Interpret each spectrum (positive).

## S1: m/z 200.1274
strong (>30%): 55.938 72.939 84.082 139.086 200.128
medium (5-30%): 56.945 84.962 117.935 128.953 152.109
Ion formula probably C10H18NO3+. Much of the strong signal is not assigned to this ion. tR 1500 s.

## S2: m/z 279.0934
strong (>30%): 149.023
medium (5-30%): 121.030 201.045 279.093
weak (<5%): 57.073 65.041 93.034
Ion formula C18H16OP+; adduct and structure open. Much of the strong signal is not assigned to this ion. tR 1500 s.

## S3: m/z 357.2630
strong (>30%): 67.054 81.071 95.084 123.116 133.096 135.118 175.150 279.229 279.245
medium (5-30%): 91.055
Low-mass fragments fit 91.055 C7H7+, 67.054 C5H7+. Possible markers: 91.055 (benzyl or tropylium). Formula: undetermined. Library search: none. tR 1500 s.

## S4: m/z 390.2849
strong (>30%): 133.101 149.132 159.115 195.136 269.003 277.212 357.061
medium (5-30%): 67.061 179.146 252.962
Low-mass fragments fit 133.101 C10H13+. Formula: undetermined. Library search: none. tR 1500 s.

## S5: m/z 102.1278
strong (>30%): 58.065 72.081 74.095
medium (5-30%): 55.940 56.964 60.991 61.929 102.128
Ion formula probably C6H16N+. This spectrum alone may not be enough to confirm it. (p = 0.83). tR 1501 s.
Chance of each structure: Triethylamine, CCN(CC)CC as [M+H]+: 0.28; hexylamine, CCCCCCN as [M+H]+: 0.08; diethyl(dimethyl)azanium, CC[N+](C)(C)CC as [M]+: 0.03; other: 0.61
Peak formulas, by exact mass: m/z 102.128 precursor; m/z 72.081 C4H10N+ (loss of C2H6); m/z 58.065 C3H8N+ (loss of C3H8)

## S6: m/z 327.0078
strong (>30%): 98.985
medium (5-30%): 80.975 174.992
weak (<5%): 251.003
Ion formula probably C9H19Cl3O4P+. tR 1501 s.

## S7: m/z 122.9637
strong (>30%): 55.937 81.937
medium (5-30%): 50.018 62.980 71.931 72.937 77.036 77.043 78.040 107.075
Reads as inorganic or metal-containing ion. (p = 0.80). tR 1502 s.

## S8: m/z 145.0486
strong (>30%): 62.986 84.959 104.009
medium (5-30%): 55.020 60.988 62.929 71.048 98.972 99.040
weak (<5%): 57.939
Ion formula C6H9O4+; adduct and structure open. Much of the strong signal is not assigned to this ion. tR 1502 s.

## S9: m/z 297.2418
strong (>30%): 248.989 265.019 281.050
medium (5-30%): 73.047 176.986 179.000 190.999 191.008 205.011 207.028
Reads as siloxane background ion. (p = 0.95). tR 1502 s.

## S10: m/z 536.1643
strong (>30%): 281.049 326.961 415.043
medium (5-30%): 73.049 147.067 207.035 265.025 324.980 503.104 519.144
Reads as siloxane background ion. (p = 0.95). tR 1504 s.

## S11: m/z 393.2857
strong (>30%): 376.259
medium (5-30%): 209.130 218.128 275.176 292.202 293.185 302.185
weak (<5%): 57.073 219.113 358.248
Tentatively CC(C)(C)C(=O)Nc1cc(NC(=O)C(C)(C)C)cc(NC(=O)C(C)(C)C)c1 (C21H33N3O3, [M+NH4]+). Likely class: Benzene and substituted derivatives. (p = 0.64). tR 1507 s.
Chance of each structure for C21H33N3O3 [M+NH4]+: CC(C)(C)C(=O)Nc1cc(NC(=O)C(C)(C)C)cc(NC(=O)C(C)(C)C)c1: 0.64; N-[3,5-bis(2-methylbutanoylamino)phenyl]-2-methylbutanamide, CCC(C)C(=O)Nc1cc(NC(=O)C(C)CC)cc(NC(=O)C(C)CC)c1: 0.05; other: 0.31
Peak formulas, by exact mass: m/z 376.259 C21H34N3O3+ (loss of NH3); m/z 293.185 C16H25N2O3+; m/z 292.202 C16H26N3O2+; m/z 275.176 C16H23N2O2+; m/z 218.128 C12H16N3O+; m/z 209.130 C11H17N2O2+

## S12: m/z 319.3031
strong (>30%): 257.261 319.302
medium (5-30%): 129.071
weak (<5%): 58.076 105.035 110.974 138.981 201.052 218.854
Ion formula C18H40NO3+; adduct and structure open. What was isolated is the M+1 isotope of that ion. tR 1508 s.

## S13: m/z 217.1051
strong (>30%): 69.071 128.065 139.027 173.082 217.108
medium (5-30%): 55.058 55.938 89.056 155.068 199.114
Ion formula probably C10H17O5+. This spectrum alone may not be enough to confirm it. Much of the strong signal is not assigned to this ion. tR 1513 s.

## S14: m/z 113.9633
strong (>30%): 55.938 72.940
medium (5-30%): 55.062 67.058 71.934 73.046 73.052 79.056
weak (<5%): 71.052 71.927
Reads as inorganic or metal-containing ion. (p = 0.80). tR 1515 s.

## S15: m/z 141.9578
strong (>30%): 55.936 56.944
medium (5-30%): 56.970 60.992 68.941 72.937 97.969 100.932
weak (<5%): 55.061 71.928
Reads as inorganic or metal-containing ion. (p = 0.80). tR 1515 s.

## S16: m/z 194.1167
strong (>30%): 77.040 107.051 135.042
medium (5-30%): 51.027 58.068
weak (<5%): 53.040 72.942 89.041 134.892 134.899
Ion formula probably C11H16NO2+. This spectrum alone may not be enough to confirm it. tR 1515 s.

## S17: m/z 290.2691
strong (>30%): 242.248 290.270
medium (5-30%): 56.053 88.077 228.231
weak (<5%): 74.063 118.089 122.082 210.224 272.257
Ion C16H36NO3+, likely [M+H]+ of C16H35NO3; structure open. Likely class: Organonitrogen compounds. (p = 0.87). tR 1516 s.
Chance of each structure for C16H35NO3 [M+H]+: N,N-bis(2-hydroxyethyl)dodecan-1-amine oxide, CCCCCCCCCCCC[N+]([O-])(CCO)CCO: 0.49; other: 0.51
Peak formulas, by exact mass: m/z 290.270 precursor; m/z 272.257 C16H34NO2+ (loss of H2O); m/z 242.248 C15H32NO+ (loss of CH4O2); m/z 88.077 C4H10NO+

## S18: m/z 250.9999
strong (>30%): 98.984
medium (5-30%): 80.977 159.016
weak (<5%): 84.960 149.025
Tentatively Bis-(1-chloro-2-propyl) phosphate, CC(CCl)OP(=O)(O)OC(C)CCl (C6H13Cl2O4P, [M+H]+). Likely class: Organic phosphoric acids and derivatives. (p = 0.52). tR 1517 s.
Chance of each structure for C6H13Cl2O4P [M+H]+: Bis-(1-chloro-2-propyl) phosphate, CC(CCl)OP(=O)(O)OC(C)CCl: 0.52; bis(2-chloropropyl) hydrogen phosphate, CC(Cl)COP(=O)(O)OCC(C)Cl: 0.05; bis(2-chloropropan-2-yl) hydrogen phosphate, CC(C)(Cl)OP(=O)(O)OC(C)(C)Cl: 0.04; 1-chloropropan-2-yl 2-chloropropyl hydrogen phosphate, CC(Cl)COP(=O)(O)OC(C)CCl: 0.03; other: 0.36

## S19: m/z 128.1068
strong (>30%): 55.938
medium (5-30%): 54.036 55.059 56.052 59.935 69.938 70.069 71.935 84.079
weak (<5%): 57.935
Ion formula C7H14NO+; adduct and structure open. Much of the strong signal is not assigned to this ion. tR 1518 s.

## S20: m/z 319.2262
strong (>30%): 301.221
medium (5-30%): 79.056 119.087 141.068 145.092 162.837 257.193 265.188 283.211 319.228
Ion C20H31O3+, likely [M+H]+ of C20H30O3; structure open. Much of the strong signal is not assigned to this ion. tR 1519 s.

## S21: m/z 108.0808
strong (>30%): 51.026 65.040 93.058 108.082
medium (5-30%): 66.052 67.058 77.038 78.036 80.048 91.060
Ion formula probably C7H10N+. This spectrum alone may not be enough to confirm it. tR 1520 s.

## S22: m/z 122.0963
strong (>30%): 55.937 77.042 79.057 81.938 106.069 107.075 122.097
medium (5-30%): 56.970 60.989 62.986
Ion C8H12N+, likely [M+H]+ of C8H11N; structure open. Much of the strong signal is not assigned to this ion. tR 1521 s.

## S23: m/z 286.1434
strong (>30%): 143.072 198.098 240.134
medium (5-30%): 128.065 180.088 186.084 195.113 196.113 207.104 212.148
Ion C17H20NO3+, likely [M+H]+ of C17H19NO3; structure open. tR 1521 s.

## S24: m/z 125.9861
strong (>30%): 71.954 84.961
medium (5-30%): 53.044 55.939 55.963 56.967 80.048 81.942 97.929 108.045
Reads as inorganic or metal-containing ion. (p = 0.80). tR 1522 s.

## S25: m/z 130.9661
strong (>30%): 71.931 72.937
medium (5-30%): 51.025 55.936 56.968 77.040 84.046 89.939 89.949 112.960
Reads as inorganic or metal-containing ion. (p = 0.80). tR 1522 s.

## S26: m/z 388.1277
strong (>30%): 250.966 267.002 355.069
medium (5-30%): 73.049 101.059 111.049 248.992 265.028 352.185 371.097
Reads as siloxane background ion. (p = 0.95). tR 1522 s.

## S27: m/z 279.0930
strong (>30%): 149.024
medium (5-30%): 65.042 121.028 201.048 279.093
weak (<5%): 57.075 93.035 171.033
Ion formula C18H16OP+; adduct and structure open. Much of the strong signal is not assigned to this ion. tR 1523 s.

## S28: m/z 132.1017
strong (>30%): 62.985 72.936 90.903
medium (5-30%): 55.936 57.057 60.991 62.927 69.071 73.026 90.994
Ion C6H14NO2+, likely [M+H]+ of C6H13NO2; structure open. Much of the strong signal is not assigned to this ion. tR 1525 s.

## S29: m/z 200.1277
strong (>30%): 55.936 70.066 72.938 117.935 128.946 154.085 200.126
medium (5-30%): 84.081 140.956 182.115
Low-mass fragments fit 84.081 C5H10N+, 70.066 C4H8N+. Possible markers: 84.081 (lysine or pipecolate immonium), 70.066 (proline immonium). Formula: undetermined. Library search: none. tR 1525 s.

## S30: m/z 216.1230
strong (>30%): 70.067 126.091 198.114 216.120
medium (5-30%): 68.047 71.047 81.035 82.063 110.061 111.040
Mass differences fit C6H10O4 to 70.067. Formula: undetermined. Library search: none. tR 1525 s.

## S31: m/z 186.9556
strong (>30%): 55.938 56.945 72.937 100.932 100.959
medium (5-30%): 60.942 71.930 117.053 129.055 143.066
Reads as inorganic or metal-containing ion. (p = 0.80). tR 1526 s.

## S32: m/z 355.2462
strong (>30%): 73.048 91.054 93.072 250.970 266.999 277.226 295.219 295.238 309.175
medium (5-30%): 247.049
Ion formula probably C20H35O5+. A better scan would help confirm this. Much of the strong signal is not assigned to this ion. tR 1530 s.

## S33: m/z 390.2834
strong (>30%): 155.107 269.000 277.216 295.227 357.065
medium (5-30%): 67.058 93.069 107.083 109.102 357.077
Low-mass fragments fit 109.102 C8H13+. Ranked ion formulas (unconfirmed): C20H40NO6+, score 0.20. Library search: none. tR 1532 s.

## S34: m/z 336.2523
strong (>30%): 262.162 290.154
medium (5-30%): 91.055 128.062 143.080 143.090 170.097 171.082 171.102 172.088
Ion formula probably C20H34NO3+. Much of the strong signal is not assigned to this ion. tR 1533 s.

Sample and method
Source given for the study: vinegar
Acquired on: Agilent 5977B,  TripleTOF5600
Sample metadata: material: commercial vinegar
Project: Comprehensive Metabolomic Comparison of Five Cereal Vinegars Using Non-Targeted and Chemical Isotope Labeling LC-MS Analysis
